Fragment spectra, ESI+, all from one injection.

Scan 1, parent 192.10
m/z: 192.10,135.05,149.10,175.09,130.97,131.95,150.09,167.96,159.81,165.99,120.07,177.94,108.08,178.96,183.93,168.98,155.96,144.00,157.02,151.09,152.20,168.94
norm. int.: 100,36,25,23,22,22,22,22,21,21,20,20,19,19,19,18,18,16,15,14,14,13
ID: Best ion formula, uncertain: C11H14NO2+. May be an in-source fragment. Eluted at 2.9 min.

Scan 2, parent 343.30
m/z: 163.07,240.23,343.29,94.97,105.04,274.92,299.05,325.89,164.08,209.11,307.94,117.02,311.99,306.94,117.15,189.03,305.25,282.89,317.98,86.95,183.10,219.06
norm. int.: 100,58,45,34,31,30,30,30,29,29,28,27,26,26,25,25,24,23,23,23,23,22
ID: Best ion formula, uncertain: C19H39N2O3+. Eluted at 5.0 min.

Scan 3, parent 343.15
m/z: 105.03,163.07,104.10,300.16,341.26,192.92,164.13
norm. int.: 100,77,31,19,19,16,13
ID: Likely Di(propylene glycol) dibenzoate, CC(COCC(C)OC(=O)c1ccccc1)OC(=O)c1ccccc1 or a close isomer (C20H22O5, [M+H]+). Eluted at 6.5 min.
Candidates for C20H22O5 [M+H]+, with the chance of each: Di(propylene glycol) dibenzoate, CC(COCC(C)OC(=O)c1ccccc1)OC(=O)c1ccccc1, p=0.44 | 3-(2-benzoyloxypropoxy)propyl benzoate, CC(COCCCOC(=O)c1ccccc1)OC(=O)c1ccccc1, p=0.13 | 2-(2-benzoyloxypropoxy)propyl benzoate, CC(COC(=O)c1ccccc1)OCC(C)OC(=O)c1ccccc1, p=0.07 | 3-(3-benzoyloxypropoxy)propyl benzoate, O=C(OCCCOCCCOC(=O)c1ccccc1)c1ccccc1, p=0.06 | none of these, p=0.30

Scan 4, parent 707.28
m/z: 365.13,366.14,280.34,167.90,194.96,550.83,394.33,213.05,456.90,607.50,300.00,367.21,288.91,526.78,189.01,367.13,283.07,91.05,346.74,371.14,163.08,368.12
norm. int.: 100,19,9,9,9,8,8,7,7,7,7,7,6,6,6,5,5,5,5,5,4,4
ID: [2M+Na]+ of C20H22O5; a weak lead is Di(propylene glycol) dibenzoate, CC(COCC(C)OC(=O)c1ccccc1)OC(=O)c1ccccc1 or something close to it. Another ion of the same compound would help confirm this. Eluted at 6.6 min.

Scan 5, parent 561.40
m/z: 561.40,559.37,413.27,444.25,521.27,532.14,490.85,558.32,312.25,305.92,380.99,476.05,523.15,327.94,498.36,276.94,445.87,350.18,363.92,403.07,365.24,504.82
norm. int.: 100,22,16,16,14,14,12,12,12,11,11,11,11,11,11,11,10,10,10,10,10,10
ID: Best ion formula, uncertain: C28H58NaO9+. Another ion of the same compound would help confirm this. Eluted at 7.0 min.

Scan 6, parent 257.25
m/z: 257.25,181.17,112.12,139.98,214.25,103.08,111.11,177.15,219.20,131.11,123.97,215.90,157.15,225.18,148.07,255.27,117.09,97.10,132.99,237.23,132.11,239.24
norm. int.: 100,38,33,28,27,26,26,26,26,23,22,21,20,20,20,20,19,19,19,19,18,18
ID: Best ion formula, uncertain: C16H33O2+. This scan alone may not settle the call. Eluted at 8.0 min.

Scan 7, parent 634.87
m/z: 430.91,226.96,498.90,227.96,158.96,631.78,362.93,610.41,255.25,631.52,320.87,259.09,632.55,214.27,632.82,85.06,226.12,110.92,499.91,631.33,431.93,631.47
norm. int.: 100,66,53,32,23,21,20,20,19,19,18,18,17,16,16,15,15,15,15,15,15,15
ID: Reads as inorganic or metal-containing ion. Eluted at 9.3 min.

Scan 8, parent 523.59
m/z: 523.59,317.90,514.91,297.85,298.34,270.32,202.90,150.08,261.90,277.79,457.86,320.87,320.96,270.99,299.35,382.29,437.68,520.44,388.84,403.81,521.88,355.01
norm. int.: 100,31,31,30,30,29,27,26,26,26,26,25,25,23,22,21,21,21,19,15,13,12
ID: Reads as inorganic or metal-containing ion. Eluted at 9.8 min.

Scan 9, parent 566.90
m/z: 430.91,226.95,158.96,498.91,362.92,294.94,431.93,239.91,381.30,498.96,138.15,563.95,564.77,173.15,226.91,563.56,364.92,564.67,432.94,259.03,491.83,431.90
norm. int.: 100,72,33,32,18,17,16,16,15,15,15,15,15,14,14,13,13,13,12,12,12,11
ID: Reads as inorganic or metal-containing ion. Eluted at 10.0 min.

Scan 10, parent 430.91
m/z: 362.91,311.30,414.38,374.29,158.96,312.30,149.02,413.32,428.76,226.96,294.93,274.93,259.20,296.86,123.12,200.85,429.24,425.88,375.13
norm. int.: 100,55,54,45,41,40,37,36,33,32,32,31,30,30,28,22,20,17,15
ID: Reads as inorganic or metal-containing ion. This scan alone may not settle the call. Eluted at 10.0 min.

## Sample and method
Sample origin: Homo sapiens
Instrument: maXis
Preparation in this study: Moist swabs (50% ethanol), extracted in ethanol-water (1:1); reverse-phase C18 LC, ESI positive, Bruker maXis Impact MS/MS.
Sample metadata: material: skin swab; method: electrospray ionization (positive), C18 reverse phase, maXis Impact; extract: ethanol-water (1:1); clinical group: healthy
Title: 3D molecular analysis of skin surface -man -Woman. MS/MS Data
